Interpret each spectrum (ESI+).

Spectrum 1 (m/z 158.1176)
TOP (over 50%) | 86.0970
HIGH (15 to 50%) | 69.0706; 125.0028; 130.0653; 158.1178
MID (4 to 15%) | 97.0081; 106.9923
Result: Ion C8H16NO2+, likely [M+H]+ of C8H15NO2; structure open. Eluted at 1.6 min.
Assigned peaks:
  158.1178: C8H16NO2+ (precursor)
  86.0970: C5H12N+ (C3H4O2 lost)
  69.0706: C5H9+ (C3H7NO2 lost)

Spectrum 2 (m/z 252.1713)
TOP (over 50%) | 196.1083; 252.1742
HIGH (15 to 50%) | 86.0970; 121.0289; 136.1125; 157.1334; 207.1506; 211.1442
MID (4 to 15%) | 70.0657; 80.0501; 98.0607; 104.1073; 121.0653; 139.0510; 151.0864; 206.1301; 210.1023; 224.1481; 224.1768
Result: Precursor loses CH3NO to 207.1506, C2H6O to 206.1301, C4H8 to 196.1083. Small ions: 157.1334 C8H17N2O+, 136.1125 C9H14N+, 121.0653 C8H9O+, 104.1073 C5H14NO+, 98.0607 C5H8NO+, 86.0970 C5H12N+, 80.0501 C5H6N+, 70.0657 C4H8N+. Candidate ion formulas, none certain: C13H22N3O2+ (score 0.46, explains 77%). Eluted at 2.6 min.

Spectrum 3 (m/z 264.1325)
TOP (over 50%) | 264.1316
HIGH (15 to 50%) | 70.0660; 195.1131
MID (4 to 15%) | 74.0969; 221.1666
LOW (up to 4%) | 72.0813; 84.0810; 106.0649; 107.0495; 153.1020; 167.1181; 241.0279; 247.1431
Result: Ion C11H19N3NaO3+, likely [M+Na]+ of C11H19N3O3; structure open. Another ion of the same compound would help confirm this. Eluted at 0.8 min.
Assigned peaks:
  264.1316: C11H19N3NaO3+ (precursor)
  195.1131: C10H15N2O2+ (CH4NNaO lost)
  167.1181: C9H15N2O+ (C2H4NNaO2 lost)
  153.1020: C8H13N2O+
  107.0495: C7H7O+
  106.0649: C7H8N+
  84.0810: C5H10N+
  74.0969: C4H12N+
  72.0813: C4H10N+
  70.0660: C4H8N+

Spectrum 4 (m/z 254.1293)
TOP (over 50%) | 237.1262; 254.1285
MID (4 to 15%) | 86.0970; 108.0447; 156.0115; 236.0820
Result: Small ions: 108.0447 C6H6NO+. Candidate ion formulas, none certain: C15H16N3O+ (score 0.62, explains 58%). The first would be C15H15N3O as [M+H]+. Eluted at 2.2 min.

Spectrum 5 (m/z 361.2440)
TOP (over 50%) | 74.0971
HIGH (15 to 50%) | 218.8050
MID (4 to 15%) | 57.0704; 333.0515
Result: Small ions: 74.0971 C4H12N+, 57.0704 C4H9+. Eluted at 1.3 min.

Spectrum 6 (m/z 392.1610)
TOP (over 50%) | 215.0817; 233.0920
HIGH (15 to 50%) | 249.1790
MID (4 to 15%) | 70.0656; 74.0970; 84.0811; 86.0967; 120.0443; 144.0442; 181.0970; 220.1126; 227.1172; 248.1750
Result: Candidate ion formulas, none certain: C22H22N3O4+ (score 0.56, explains 65%). The first would be C22H21N3O4 as [M+H]+. Assuming C22H22N3O4+: fragment formulas: 233.0920 C12H13N2O3+, 220.1126 C16H14N+, 215.0817 C12H11N2O2+, 181.0970 C9H13N2O2+, 144.0442 C9H6NO+, 120.0443 C7H6NO+, 86.0967 C5H12N+, 84.0811 C5H10N+, 74.0970 C4H12N+, 70.0656 C4H8N+. Eluted at 2.7 min.

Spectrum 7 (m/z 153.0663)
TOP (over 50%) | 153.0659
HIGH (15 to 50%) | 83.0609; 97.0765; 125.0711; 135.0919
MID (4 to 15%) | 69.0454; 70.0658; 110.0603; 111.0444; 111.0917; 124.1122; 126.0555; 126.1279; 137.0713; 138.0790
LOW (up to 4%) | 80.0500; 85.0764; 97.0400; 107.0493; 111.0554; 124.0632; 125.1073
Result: Composition C7H9N2O2+; not identified further. Eluted at 1.7 min.
Assigned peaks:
  153.0659: C7H9N2O2+ (precursor)
  126.0555: C6H8NO2+ (HCN lost)
  125.0711: C6H9N2O+ (CO lost)
  111.0554: C5H7N2O+ (C2H2O lost)
  111.0444: C6H7O2+ (CH2N2 lost)
  110.0603: C6H8NO+ (HNCO lost)
  97.0765: C5H9N2+ (C2O2 lost)
  97.0400: C4H5N2O+ (C3H4O lost)
  83.0609: C4H7N2+ (C3H2O2 lost)
  80.0500: C5H6N+ (C2H3NO2 lost)
  70.0658: C4H8N+ (C3HNO2 lost)
  69.0454: C3H5N2+ (C4H4O2 lost)

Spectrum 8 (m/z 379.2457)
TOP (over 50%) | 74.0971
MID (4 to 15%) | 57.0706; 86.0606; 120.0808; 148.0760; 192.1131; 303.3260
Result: Small ions: 86.0606 C4H8NO+, 74.0971 C4H12N+. Eluted at 2.3 min.

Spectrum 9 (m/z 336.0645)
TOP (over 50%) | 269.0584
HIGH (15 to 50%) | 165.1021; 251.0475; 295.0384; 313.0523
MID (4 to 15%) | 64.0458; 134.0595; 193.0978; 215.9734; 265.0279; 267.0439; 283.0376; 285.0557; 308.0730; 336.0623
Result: Candidate ion formulas, none certain: C14H17Cl2N3NaO+ (score 0.12, explains 69%). Eluted at 0.7 min.

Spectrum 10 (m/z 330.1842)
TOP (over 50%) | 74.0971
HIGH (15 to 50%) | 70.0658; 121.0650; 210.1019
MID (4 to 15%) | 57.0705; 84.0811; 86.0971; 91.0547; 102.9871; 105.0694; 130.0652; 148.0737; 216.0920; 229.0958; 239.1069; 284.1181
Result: Small ions: 130.0652 C9H8N+, 121.0650 C8H9O+, 91.0547 C7H7+, 86.0971 C5H12N+, 84.0811 C5H10N+. Eluted at 2.4 min.

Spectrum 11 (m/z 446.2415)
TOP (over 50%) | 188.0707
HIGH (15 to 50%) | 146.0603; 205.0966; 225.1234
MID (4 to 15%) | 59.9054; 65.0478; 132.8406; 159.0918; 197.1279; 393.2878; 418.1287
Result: Ion C22H32N5O5+, likely [M+H]+ of C22H31N5O5; structure open. Eluted at 0.9 min.
Assigned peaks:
  225.1234: C11H17N2O3+
  205.0966: C9H11N5O+•
  188.0707: C11H10NO2+
  159.0918: C10H11N2+
  146.0603: C9H8NO+
Structure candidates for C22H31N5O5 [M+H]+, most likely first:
  CC(C)CC(NC(=O)C(N)CCC(N)=O)C(=O)NC(Cc1c[nH]c2ccccc12)C(=O)O (0.25)
  CCC(C)C(NC(=O)C(N)CCC(N)=O)C(=O)NC(Cc1c[nH]c2ccccc12)C(=O)O (0.06)
  CC(C)CC(N)C(=O)NC(CCC(N)=O)C(=O)NC(Cc1c[nH]c2ccccc12)C(=O)O (0.05)
  something else (0.64)

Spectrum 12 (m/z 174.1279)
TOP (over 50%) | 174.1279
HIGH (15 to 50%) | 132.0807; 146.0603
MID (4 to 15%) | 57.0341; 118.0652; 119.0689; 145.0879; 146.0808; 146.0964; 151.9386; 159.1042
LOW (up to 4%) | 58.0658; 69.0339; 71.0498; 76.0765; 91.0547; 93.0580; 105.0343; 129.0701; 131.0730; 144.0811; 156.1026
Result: [M+H]+ of C12H15N; probably 2,2,4-Trimethyl-1,2-dihydroquinoline, CC1=CC(C)(C)Nc2ccccc21 or a near isomer. Eluted at 1.4 min.
Assigned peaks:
  174.1279: C12H16N+ (precursor)
  159.1042: C11H13N+•
  146.0964: C10H12N+ (C2H4 lost)
  144.0811: C10H10N+ (C2H6 lost)
  132.0807: C9H10N+ (C3H6 lost)
  131.0730: C9H9N+•
  129.0701: C10H9+ (C2H7N lost)
  118.0652: C8H8N+ (C4H8 lost)
  93.0580: C6H7N+•
  91.0547: C7H7+ (C5H9N lost)
  58.0658: C3H8N+
Structure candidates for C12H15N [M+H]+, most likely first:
  2,2,4-Trimethyl-1,2-dihydroquinoline, CC1=CC(C)(C)Nc2ccccc21 (0.36)
  something else (0.64)

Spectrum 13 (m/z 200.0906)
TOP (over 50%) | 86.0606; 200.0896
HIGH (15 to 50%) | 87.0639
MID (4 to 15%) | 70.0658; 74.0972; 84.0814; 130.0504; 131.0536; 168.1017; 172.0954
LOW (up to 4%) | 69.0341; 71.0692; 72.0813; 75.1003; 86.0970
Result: Precursor loses CO to 172.0954. Small ions: 130.0504 C5H8NO3+, 86.0606 C4H8NO+, 84.0814 C5H10N+. Eluted at 1.3 min.

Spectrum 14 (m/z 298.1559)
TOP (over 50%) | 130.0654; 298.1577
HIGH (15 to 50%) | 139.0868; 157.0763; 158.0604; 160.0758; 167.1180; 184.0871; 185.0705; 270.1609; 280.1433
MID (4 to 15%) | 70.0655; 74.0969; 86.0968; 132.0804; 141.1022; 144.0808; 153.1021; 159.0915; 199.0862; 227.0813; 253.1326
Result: Precursor loses CO to 270.1609. Candidate ion formulas, none certain: C17H20N3O2+ (score 0.57, explains 73%). The first would be C17H19N3O2 as [M+H]+. Assuming C17H20N3O2+: peaks explained: 270.1609 C16H20N3O+, 227.0813 C13H11N2O2+, 199.0862 C12H11N2O+, 185.0705 C11H9N2O+, 184.0871 C11H10N3+, 167.1180 C9H15N2O+, 160.0758 C10H10NO+, 159.0915 C10H11N2+, 158.0604 C10H8NO+, 157.0763 C10H9N2+, 153.1021 C8H13N2O+, 144.0808 C10H10N+, 141.1022 C7H13N2O+, 139.0868 C7H11N2O+, 132.0804 C9H10N+, 130.0654 C9H8N+, 86.0968 C5H12N+, 74.0969 C4H12N+, 70.0655 C4H8N+. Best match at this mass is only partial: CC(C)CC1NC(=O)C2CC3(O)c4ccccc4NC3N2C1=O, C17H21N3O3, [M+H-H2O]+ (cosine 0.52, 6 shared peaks). Eluted at 2.4 min.

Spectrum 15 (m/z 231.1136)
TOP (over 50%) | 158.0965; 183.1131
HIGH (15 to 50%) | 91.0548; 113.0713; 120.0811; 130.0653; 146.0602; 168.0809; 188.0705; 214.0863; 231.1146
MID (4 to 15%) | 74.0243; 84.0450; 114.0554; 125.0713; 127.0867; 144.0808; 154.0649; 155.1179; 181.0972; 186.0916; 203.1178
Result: [M+H]+ of C13H14N2O2, probably Tetrahydroharman-3-carboxylic acid, CC1NC(C(=O)O)Cc2c1[nH]c1ccccc21. This scan alone may not settle the call. Eluted at 1.4 min.
Assigned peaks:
  231.1146: C13H15N2O2+ (precursor)
  214.0863: C13H12NO2+ (NH3 lost)
  203.1178: C12H15N2O+ (CO lost)
  188.0705: C11H10NO2+ (C2H5N lost)
  186.0916: C12H12NO+ (CH3NO lost)
  181.0972: C9H13N2O2+ (C4H2 lost)
  168.0809: C12H10N+ (CH5NO2 lost)
  158.0965: C11H12N+ (C2H3NO2 lost)
  154.0649: C11H8N+ (C2H7NO2 lost)
  146.0602: C9H8NO+ (C4H7NO lost)
  144.0808: C10H10N+ (C3H5NO2 lost)
  130.0653: C9H8N+ indolylmethyl (quinolinium)
  127.0867: C6H11N2O+
  125.0713: C6H9N2O+
  120.0811: C8H10N+
  114.0554: C5H8NO2+
  113.0713: C5H9N2O+
  91.0548: C7H7+
  84.0450: C4H6NO+
  74.0243: C2H4NO2+
Structure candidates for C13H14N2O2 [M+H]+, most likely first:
  Tetrahydroharman-3-carboxylic acid, CC1NC(C(=O)O)Cc2c1[nH]c1ccccc21 (0.78)
  something else (0.22)

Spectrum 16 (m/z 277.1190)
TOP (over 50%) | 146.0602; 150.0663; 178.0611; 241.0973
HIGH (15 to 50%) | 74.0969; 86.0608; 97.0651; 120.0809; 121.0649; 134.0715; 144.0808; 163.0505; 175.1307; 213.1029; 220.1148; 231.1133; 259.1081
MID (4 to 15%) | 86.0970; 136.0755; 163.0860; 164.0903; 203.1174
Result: Ion C14H17N2O4+, likely [M+H]+ of C14H16N2O4; structure open. This scan alone may not settle the call. Eluted at 2.1 min.
Assigned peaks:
  259.1081: C14H15N2O3+ (H2O lost)
  241.0973: C14H13N2O2+ (2 H2O lost)
  231.1133: C13H15N2O2+ (CH2O2 lost)
  213.1029: C13H13N2O+ (CH2O2 + H2O lost)
  203.1174: C12H15N2O+ (C2H2O3 lost)
  163.0860: C9H11N2O+
  163.0505: C8H7N2O2+
  146.0602: C9H8NO+
  144.0808: C10H10N+
  136.0755: C8H10NO+
  121.0649: C8H9O+
  120.0809: C8H10N+
  97.0651: C6H9O+
  86.0970: C5H12N+
  86.0608: C4H8NO+
  74.0969: C4H12N+
Structure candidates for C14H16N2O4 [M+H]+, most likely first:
  O=C(O)CCCN1C(=O)NC(Cc2ccccc2)C1=O (in silico) (0.10)
  something else (0.90)

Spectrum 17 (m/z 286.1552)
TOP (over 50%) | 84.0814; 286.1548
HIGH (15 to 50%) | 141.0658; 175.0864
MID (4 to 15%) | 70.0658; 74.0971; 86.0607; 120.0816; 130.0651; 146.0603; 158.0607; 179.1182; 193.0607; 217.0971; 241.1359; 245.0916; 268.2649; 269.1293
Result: Ion C16H20N3O2+, likely [M+H]+ of C16H19N3O2; structure open. Eluted at 1.7 min.
Assigned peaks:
  286.1548: C16H20N3O2+ (precursor)
  269.1293: C16H17N2O2+ (NH3 lost)
  217.0971: C12H13N2O2+ (C4H7N lost)
  179.1182: C10H15N2O+
  175.0864: C10H11N2O+
  158.0607: C10H8NO+
  146.0603: C9H8NO+
  141.0658: C6H9N2O2+
  130.0651: C9H8N+
  120.0816: C8H10N+
  86.0607: C4H8NO+
  84.0814: C5H10N+
  74.0971: C4H12N+
  70.0658: C4H8N+
Structure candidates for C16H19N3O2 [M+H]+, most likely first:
  NC1(C(=O)NCc2cc(=O)[nH]c3ccccc23)CCCC1 (0.11)
  N-[(2-oxo-1H-quinolin-4-yl)methyl]piperidine-2-carboxamide, O=C(NCc1cc(=O)[nH]c2ccccc12)C1CCCCN1 (0.05)
  something else (0.84)

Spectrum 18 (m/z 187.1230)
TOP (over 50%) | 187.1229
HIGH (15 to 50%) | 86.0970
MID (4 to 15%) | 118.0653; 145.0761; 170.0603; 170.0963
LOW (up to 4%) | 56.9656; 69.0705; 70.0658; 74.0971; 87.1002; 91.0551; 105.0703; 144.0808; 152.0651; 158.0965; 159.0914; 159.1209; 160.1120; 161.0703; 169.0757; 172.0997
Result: Composition C12H15N2+; not identified further. Eluted at 1.6 min.
Assigned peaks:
  187.1229: C12H15N2+ (precursor)
  172.0997: C11H12N2+•
  170.0963: C12H12N+ (NH3 lost)
  160.1120: C11H14N+ (HCN lost)
  159.0914: C10H11N2+ (C2H4 lost)
  158.0965: C11H12N+ (CH3N lost)
  145.0761: C9H9N2+ (C3H6 lost)
  144.0808: C10H10N+ (C2H5N lost)
  118.0653: C8H8N+ (C4H7N lost)
  105.0703: C8H9+ (C4H6N2 lost)
  91.0551: C7H7+ (C5H8N2 lost)
  70.0658: C4H8N+
  69.0705: C5H9+

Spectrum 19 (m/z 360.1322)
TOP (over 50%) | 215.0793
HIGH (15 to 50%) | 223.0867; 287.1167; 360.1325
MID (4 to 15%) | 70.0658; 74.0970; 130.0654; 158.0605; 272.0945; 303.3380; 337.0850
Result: Ion C19H19N3NaO3+, likely [M+Na]+ of C19H19N3O3; structure open. Another ion of the same compound would help confirm this. Eluted at 2.4 min.
Assigned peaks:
  360.1325: C19H19N3NaO3+ (precursor)
  287.1167: C17H16N2NaO+ (C2H3NO2 lost)
  223.0867: C14H11N2O+
  215.0793: C10H12N2NaO2+
  158.0605: C10H8NO+
  130.0654: C9H8N+
  74.0970: C4H12N+
  70.0658: C4H8N+

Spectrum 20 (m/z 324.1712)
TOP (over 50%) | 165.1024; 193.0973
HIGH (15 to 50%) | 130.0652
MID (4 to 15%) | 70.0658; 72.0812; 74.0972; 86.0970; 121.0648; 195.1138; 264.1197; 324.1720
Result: Best ion formula, uncertain: C19H22N3O2+. Eluted at 2.4 min.
Assigned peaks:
  324.1720: C19H22N3O2+ (precursor)
  195.1138: C10H15N2O2+
  193.0973: C10H13N2O2+
  165.1024: C9H13N2O+
  130.0652: C9H8N+
  121.0648: C8H9O+
  86.0970: C5H12N+
  74.0972: C4H12N+
  72.0812: C4H10N+
  70.0658: C4H8N+

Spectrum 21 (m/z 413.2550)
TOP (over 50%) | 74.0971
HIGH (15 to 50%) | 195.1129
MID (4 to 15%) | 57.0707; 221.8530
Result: Small ions: 74.0971 C4H12N+. Candidate ion formulas, none certain: C23H33N4O3+ (score 0.45, explains 55%). Eluted at 2.5 min.

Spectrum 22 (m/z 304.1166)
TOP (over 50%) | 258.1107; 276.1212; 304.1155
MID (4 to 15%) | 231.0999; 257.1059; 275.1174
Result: Best ion formula, uncertain: C19H15N2O2+. What was isolated is the M+1 isotope of that ion. Eluted at 2.8 min.

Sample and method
Species: Bacillus subtilis
Sample metadata: treatment: untreated control
Title: ChemProp2-Xenobiotic Metabolism
